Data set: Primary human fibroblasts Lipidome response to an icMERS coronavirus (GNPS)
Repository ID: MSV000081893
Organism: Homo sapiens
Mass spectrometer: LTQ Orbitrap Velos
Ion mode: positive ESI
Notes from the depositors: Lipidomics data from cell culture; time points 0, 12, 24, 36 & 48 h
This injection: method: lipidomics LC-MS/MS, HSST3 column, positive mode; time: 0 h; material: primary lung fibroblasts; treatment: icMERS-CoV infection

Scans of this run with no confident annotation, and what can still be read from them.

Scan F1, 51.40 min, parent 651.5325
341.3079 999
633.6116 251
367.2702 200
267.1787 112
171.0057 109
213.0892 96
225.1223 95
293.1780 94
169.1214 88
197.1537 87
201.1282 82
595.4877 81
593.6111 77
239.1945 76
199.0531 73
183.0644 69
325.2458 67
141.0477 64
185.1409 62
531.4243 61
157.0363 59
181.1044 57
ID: Ion formula C43H71O4+; adduct and structure open. A better scan would help confirm this.

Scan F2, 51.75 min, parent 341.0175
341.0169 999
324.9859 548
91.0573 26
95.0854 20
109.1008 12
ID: Candidate ion formulas, none certain: C14H14ClN2O2S2+ (score 0.27, explains 84%). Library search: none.

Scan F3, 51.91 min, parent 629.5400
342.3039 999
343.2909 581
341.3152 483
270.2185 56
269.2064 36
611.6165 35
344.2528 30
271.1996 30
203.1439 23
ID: Tentative composition C41H71O4+. The selected precursor is its M+2 isotope peak.

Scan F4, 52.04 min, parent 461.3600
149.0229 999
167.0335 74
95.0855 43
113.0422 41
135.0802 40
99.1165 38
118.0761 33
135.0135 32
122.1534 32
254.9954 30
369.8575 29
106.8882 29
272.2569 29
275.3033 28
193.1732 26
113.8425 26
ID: [M+H]+ of C29H48O4; a weak lead is 1-O-decyl 2-O-(9-methyldecyl) benzene-1,2-dicarboxylate, CCCCCCCCCCOC(=O)c1ccccc1C(=O)OCCCCCCCCC(C)C or something close to it. Likely class: Benzene and substituted derivatives.
Chance of each structure for C29H48O4 [M+H]+: 1-O-decyl 2-O-undecyl benzene-1,2-dicarboxylate, CCCCCCCCCCCOC(=O)c1ccccc1C(=O)OCCCCCCCCCC (0.25); CCCCCCCCCCCCCCOC(=O)c1ccccc1C(=O)OC(C(C)C)C(C)C (0.04); 2-O-heptan-2-yl 1-O-tetradecyl benzene-1,2-dicarboxylate, CCCCCCCCCCCCCCOC(=O)c1ccccc1C(=O)OC(C)CCCCC (0.03); 1-O-decyl 2-O-(9-methyldecyl) benzene-1,2-dicarboxylate, CCCCCCCCCCOC(=O)c1ccccc1C(=O)OCCCCCCCCC(C)C (0.03); other (0.65)

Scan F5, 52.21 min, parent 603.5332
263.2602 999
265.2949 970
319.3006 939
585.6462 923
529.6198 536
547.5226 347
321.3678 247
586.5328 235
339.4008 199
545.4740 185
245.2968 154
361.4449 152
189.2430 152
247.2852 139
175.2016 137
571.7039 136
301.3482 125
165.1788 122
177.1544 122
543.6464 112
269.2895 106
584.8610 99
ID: Tentative composition C39H71O4+.

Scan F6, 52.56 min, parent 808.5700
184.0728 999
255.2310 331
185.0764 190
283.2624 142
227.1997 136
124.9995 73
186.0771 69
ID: [M+H]+ of C42H82NO11P; a weak lead is CCCCCCCCCCCCCCCC(=O)OCC(COP(=O)([O-])OCC[N+](C)(C)C)OC(=O)CCCCCCCC1OOC(CCCCCCCC)O1 or something close to it. Likely class: Glycerophospholipids.

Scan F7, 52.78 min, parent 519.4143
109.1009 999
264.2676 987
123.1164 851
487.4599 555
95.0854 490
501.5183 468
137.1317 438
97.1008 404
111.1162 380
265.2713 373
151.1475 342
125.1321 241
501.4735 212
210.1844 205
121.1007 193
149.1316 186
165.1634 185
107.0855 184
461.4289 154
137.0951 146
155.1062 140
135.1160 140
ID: Small ions: 123.1164 C9H15+, 111.1162 C8H15+, 109.1009 C8H13+, 97.1008 C7H13+, 95.0854 C7H11+. Candidate ion formulas, none certain: C31H55N2O4+ (score 0.18, explains 76%). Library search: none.

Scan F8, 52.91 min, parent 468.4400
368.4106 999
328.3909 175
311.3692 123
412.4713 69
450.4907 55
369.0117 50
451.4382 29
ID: Ion formula C29H58NO3+; adduct and structure open. A better scan would help confirm this.

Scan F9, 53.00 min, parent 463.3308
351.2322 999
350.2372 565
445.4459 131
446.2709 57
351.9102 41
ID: [M+H]+ of C30H42N2O2; a weak lead is 1,4-bis(octylamino)anthracene-9,10-dione, CCCCCCCCNc1ccc(NCCCCCCCC)c2c1C(=O)c1ccccc1C2=O or something close to it. Likely class: Anthracenes. A better scan would help confirm this.
Chance of each structure for C30H42N2O2 [M+H]+: 1,4-bis(octylamino)anthracene-9,10-dione, CCCCCCCCNc1ccc(NCCCCCCCC)c2c1C(=O)c1ccccc1C2=O (0.23); 1,4-bis(2-ethylhexylamino)anthracene-9,10-dione, CCCCC(CC)CNc1ccc(NCC(CC)CCCC)c2c1C(=O)c1ccccc1C2=O (0.23); other (0.54)

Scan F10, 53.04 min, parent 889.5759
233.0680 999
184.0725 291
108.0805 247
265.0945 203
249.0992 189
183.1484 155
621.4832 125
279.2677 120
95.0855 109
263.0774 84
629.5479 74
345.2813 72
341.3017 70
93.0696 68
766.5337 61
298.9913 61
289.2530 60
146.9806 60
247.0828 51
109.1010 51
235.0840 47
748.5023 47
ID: Tentative composition C47H86O13P+. Some main peaks are unassigned, so the spectrum may be mixed.

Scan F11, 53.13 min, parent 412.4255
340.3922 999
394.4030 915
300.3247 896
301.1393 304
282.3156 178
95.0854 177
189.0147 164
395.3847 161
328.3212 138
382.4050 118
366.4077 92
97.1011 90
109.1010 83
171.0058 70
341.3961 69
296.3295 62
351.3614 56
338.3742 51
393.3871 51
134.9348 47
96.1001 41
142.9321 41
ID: Tentative composition C25H54N3O+. A better scan would help confirm this.

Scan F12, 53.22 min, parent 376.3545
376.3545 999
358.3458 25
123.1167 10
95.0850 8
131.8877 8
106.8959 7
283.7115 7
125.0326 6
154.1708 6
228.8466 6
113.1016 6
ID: Neutral losses: H2O to 358.3458. Tentative composition C25H46NO+.

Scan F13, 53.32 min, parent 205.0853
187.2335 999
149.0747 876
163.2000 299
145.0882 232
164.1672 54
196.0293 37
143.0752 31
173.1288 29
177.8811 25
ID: Ion formula C12H13O3+; adduct and structure open. A better scan would help confirm this. Some main peaks are unassigned, so the spectrum may be mixed.

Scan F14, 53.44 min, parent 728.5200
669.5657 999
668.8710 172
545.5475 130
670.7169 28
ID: Ion formula C38H76NNaO8P+; adduct and structure open. A better scan would help confirm this. Some main peaks are unassigned, so the spectrum may be mixed.

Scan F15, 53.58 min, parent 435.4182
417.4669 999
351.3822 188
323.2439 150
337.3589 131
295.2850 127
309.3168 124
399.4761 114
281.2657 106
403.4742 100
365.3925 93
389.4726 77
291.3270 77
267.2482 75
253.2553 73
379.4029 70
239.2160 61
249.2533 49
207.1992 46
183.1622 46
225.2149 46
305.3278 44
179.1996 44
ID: Ion formula C29H55O2+; adduct and structure open. A better scan would help confirm this. Some main peaks are unassigned, so the spectrum may be mixed.

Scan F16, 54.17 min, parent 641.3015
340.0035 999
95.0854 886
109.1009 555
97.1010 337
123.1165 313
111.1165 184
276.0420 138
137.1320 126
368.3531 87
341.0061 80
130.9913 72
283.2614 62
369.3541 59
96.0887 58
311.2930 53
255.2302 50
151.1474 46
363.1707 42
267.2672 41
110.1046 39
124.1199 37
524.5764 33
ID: Small ions: 123.1165 C9H15+, 111.1165 C8H15+, 109.1009 C8H13+, 97.1010 C7H13+, 95.0854 C7H11+. Formula: undetermined. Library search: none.

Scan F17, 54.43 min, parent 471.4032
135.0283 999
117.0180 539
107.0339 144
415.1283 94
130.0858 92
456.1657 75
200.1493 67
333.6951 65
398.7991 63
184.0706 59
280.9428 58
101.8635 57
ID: Tentative composition C28H55O5+. A better scan would help confirm this.

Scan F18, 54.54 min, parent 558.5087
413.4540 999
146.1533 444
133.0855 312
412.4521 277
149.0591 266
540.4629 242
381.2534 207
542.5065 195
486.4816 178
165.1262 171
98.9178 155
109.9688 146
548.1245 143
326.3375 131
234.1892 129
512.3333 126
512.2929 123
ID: Neutral losses: C6H10O4 to 412.4521. Tentative composition C33H68NO5+.

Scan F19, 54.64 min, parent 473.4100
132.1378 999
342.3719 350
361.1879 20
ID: Small ions: 132.1378 C7H18NO+. Candidate ion formulas, none certain: C30H53N2O2+ (score 0.65, explains 89%). The first would be C30H52N2O2 as [M+H]+. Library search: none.

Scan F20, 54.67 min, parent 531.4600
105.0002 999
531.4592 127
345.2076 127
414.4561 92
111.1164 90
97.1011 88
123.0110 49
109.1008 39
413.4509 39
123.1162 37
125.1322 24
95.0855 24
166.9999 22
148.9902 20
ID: Small ions: 111.1164 C8H15+, 97.1011 C7H13+. Formula: undetermined. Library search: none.

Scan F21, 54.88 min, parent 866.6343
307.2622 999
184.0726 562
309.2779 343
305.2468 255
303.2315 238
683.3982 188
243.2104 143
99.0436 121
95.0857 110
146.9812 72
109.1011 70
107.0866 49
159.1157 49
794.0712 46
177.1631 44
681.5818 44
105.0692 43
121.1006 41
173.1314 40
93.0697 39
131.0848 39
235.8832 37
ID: Small ions: 109.1011 C8H13+, 95.0857 C7H11+. Formula: undetermined. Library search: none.

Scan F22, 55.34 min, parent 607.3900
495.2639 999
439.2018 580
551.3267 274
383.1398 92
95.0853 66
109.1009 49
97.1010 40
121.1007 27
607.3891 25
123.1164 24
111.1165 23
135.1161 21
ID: Neutral losses: C4H8 to 551.3267. Ion C38H56O4P+, likely [M+H]+ of C38H55O4P; structure open. Likely class: Organic phosphoric acids and derivatives.
Chance of each structure for C38H55O4P [M+H]+: CC(C)(C)c1ccc(OP(=O)(Oc2ccc(C(C)(C)C)cc2C(C)(C)C)Oc2ccc(C(C)(C)C)cc2C(C)(C)C)cc1 (in silico) (0.16); (2-tert-butylphenyl) bis(2,4-ditert-butylphenyl) phosphate, CC(C)(C)c1ccc(OP(=O)(Oc2ccccc2C(C)(C)C)Oc2ccc(C(C)(C)C)cc2C(C)(C)C)c(C(C)(C)C)c1 (0.04); other (0.80)
